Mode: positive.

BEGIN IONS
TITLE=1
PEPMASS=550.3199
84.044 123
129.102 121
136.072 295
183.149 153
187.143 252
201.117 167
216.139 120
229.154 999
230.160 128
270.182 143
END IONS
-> By mass alone: 129.102 C6H13N2O+, 84.044 C4H6NO+. RT = 4.1 min

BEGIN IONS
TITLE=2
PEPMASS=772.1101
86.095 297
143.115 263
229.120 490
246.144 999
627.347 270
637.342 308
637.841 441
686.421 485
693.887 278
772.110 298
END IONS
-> By mass alone: 86.095 C5H12N+. RT = 5.6 min

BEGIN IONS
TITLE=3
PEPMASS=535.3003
97.063 71
176.991 409 C3H7NaO5P+
184.070 105
185.157 85
195.001 922 C3H9NaO6P+
341.302 999 C21H41O3+ loss of C3H8NaO6P
342.303 207
343.314 77
443.253 143 C23H40O6P+ loss of CH9NaO3
535.300 307 C24H49NaO9P+ (precursor)
END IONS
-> A weak lead: LPG 18:0, C24H49O9P, [M+Na]+. (p = 0.67). RT = 7.5 min

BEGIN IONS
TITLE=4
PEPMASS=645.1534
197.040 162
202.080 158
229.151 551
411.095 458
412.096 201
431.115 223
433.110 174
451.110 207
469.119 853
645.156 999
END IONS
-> Losses from the precursor: C6H8O6 to 469.119. RT = 5.3 min

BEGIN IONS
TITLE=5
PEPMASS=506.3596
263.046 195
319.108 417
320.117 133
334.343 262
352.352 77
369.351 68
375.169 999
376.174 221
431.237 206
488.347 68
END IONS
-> Ion formula probably C26H53NO6P+. Some main peaks are unassigned, so the spectrum may be mixed. RT = 8.1 min

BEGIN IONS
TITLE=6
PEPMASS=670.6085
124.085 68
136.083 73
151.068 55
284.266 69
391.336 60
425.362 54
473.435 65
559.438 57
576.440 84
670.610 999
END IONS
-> Ion formula probably C42H81NNaO3+. Another ion of the same compound would help confirm this. RT = 12.8 min

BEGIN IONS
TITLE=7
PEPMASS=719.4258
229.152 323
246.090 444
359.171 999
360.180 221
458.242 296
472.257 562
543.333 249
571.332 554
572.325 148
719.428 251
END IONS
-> No confident match or formula. RT = 4.4 min

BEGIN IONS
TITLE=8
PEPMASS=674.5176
139.116 87
163.154 76
184.072 999
203.139 98
247.094 75
252.268 79 C17H34N+
264.262 80
311.257 169
313.269 143
364.261 85 C25H34NO+
END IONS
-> Ion formula probably C36H73N3O6P+. This scan alone may not settle the call. (p = 0.56). RT = 9.1 min

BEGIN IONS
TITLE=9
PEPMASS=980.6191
184.070 62
478.326 91
496.340 999 C31H46NO4+
497.343 276
522.359 129
523.346 88
544.346 153 C28H50NO9+
561.334 67
662.796 68
866.790 66
END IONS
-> Ion formula probably C53H91NO13P+. (p = 0.50). RT = 6.8 min

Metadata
Organism: Homo sapiens
Mass spectrometer: maXis
Study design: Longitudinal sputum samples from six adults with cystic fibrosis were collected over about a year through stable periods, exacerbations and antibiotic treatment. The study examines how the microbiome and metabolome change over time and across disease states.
Sample metadata: clinical group: cystic fibrosis; extract: ethyl acetate and methanol; method: Bruker maXis Impact II, C18 reversed-phase LC-MS/MS; material: sputum
Project: Longitudinal CF Sputum Samples
